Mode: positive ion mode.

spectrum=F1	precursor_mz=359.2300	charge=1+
84.081 999 <C5H10N+>
70.065 834 <C4H8N+>
147.077 720 <C5H11N2O3+>
86.096 565 <C5H12N+>
72.081 428 <C4H10N+>
129.103 386 <C6H13N2O+>
154.087 381
130.050 318 <C5H8NO3+>
172.098 311
130.087 283 <C6H12NO2+>
116.071 278 <C5H10NO2+>
110.072 270 <C5H8N3+>
84.045 148 <C4H6NO+>
185.165 108 <C10H21N2O+>
189.124 90
122.071 90 <C6H8N3+>
225.125 85
175.118 80 <C6H15N4O2+>
142.087 77 <C7H12NO2+>
147.112 72 <C6H15N2O2+>
123.080 72 <C8H11O+>
56.943 59
116.052 59
55.916 53
ID: Best ion formula, uncertain: C16H31N4O5+. Estimated probability 0.69. It comes off at 0.5 min.

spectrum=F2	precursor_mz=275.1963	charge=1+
84.081 999 <C5H10N+>
130.086 868 <C6H12NO2+>
112.076 618 <C6H10NO+>
215.175 514 <C11H23N2O2+ loss of C2H4O2>
275.196 499 <precursor>
70.065 386 <C4H8N+>
138.055 331 <C7H8NO2+>
86.096 139 <C5H12N+>
197.092 97
72.081 88 <C4H10N+>
126.055 82 <C6H8NO2+>
158.118 72 <C8H16NO2+>
140.071 70 <C7H10NO2+>
146.117 68 <C7H16NO2+>
144.066 66 <C6H10NO3+>
159.028 65
129.103 56 <C6H13N2O+>
84.044 56 <C4H6NO+>
ID: Likely formula C13H26N2O4 ([M+H]+, ion C13H27N2O4+). Estimated probability 0.88. It comes off at 0.5 min.

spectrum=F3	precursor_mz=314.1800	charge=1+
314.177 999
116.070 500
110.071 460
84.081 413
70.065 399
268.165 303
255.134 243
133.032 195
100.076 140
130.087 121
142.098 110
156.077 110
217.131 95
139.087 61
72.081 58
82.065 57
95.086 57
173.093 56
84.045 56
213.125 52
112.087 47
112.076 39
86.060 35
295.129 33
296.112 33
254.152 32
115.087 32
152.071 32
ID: Fragments with one fitting formula: 152.071 C8H10NO2+, 130.087 C6H12NO2+, 116.070 C5H10NO2+, 115.087 C5H11N2O+, 112.076 C6H10NO+, 110.071 C5H8N3+, 100.076 C5H10NO+, 95.086 C7H11+, 86.060 C4H8NO+, 84.081 C5H10N+, 84.045 C4H6NO+, 82.065 C5H8N+, 72.081 C4H10N+, 70.065 C4H8N+. Commonly read as 110.071 (histidine immonium), 84.081 (lysine or pipecolate immonium), 70.065 (proline immonium), though other structures fit. It comes off at 0.5 min.

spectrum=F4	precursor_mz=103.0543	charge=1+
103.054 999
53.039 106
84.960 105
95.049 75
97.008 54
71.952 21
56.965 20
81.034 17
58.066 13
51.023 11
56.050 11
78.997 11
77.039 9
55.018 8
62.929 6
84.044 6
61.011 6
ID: The ion is C8H7+. This ion alone may not settle the call. It comes off at 0.5 min.

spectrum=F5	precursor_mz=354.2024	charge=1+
354.203 999 <precursor>
291.170 522 <C16H23N2O3+ loss of CH5NO2>
84.081 183 <C5H10N+>
309.180 113 <C16H25N2O4+ loss of CH3NO>
70.066 76 <C4H8N+>
130.086 55 <C6H12NO2+>
191.118 53 <C11H15N2O+>
110.071 40 <C5H8N3+>
292.173 39
310.213 35 <C16H28N3O3+ loss of CO2>
225.123 24 <C11H17N2O3+>
116.070 22 <C5H10NO2+>
ID: Best ion formula, uncertain: C17H28N3O5+. Estimated probability 0.64. It comes off at 0.5 min.

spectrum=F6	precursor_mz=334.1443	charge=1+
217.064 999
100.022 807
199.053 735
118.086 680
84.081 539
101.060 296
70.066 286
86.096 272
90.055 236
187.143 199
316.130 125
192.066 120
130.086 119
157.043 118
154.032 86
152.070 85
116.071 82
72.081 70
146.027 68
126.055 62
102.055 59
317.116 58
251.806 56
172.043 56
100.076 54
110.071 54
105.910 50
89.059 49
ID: Fragments with one fitting formula: 118.086 C5H12NO2+, 116.071 C5H10NO2+, 110.071 C5H8N3+, 102.055 C4H8NO2+, 101.060 C5H9O2+, 100.076 C5H10NO+, 90.055 C3H8NO2+, 86.096 C5H12N+, 84.081 C5H10N+, 72.081 C4H10N+, 70.066 C4H8N+. Commonly read as 86.096 (leucine or isoleucine immonium), 84.081 (lysine or pipecolate immonium), 70.066 (proline immonium), though other structures fit. It comes off at 0.5 min.

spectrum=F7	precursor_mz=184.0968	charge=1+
184.096 999 <precursor>
166.050 743
86.096 431 <C5H12N+ loss of C4H2O3>
148.039 287
84.081 264 <C5H10N+>
124.076 258 <C7H10NO+ loss of C2H4O2>
126.055 237 <C6H8NO2+ loss of C3H6O>
138.055 201 <C7H8NO2+ loss of C2H6O>
70.065 201 <C4H8N+>
166.098 167
111.055 111
114.055 104 <C5H8NO2+ loss of C4H6O>
95.049 95 <C6H7O+ loss of C3H7NO2>
124.039 65 <C6H6NO2+ loss of C3H8O>
139.086 59
110.060 58 <C6H8NO+ loss of C3H6O2>
72.081 50 <C4H10N+>
138.091 42 <C8H12NO+ loss of CH2O2>
111.044 40 <C6H7O2+ loss of C3H7NO>
67.055 38 <C5H7+>
167.054 37
112.076 37 <C6H10NO+ loss of C3H4O2>
55.055 35 <C4H7+>
84.045 35 <C4H6NO+>
95.085 31 <C7H11+ loss of C2H3NO3>
156.064 30 <C7H10NO3+ loss of C2H4>
84.960 30
ID: The ion is C9H14NO3+. Estimated probability 0.98. It comes off at 0.5 min.

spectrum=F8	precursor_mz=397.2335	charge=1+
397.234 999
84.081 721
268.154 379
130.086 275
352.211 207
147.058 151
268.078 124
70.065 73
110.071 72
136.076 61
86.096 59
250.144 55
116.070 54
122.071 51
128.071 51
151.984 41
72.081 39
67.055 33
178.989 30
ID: Candidate ion formulas, none certain: C19H30N6NaO2+, score 0.26; C20H33N2O6+, score 0.11. Fragments with one fitting formula: 136.076 C8H10NO+, 130.086 C6H12NO2+, 128.071 C6H10NO2+, 122.071 C6H8N3+, 116.070 C5H10NO2+, 110.071 C5H8N3+, 86.096 C5H12N+, 84.081 C5H10N+, 72.081 C4H10N+, 70.065 C4H8N+. Commonly read as 84.081 (lysine or pipecolate immonium), though other structures fit. It comes off at 0.5 min.

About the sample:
Organism: Mus musculus
Mass spectrometer: Q Exactive
This injection: latitude and longitude as deposited: 42.06 N, 87.67 W; extract: methanol-water (1:1); strain: C57BL/6N; method: C18 reverse phase, positive mode, Q Exactive; time: pre sleep deprivation; treatment: BBS (control); material: stool; sleep: ad libitum
Study: ONR Primary - Stool
Keywords: sleep, GNPS, ONR, Stool, Metabolomics
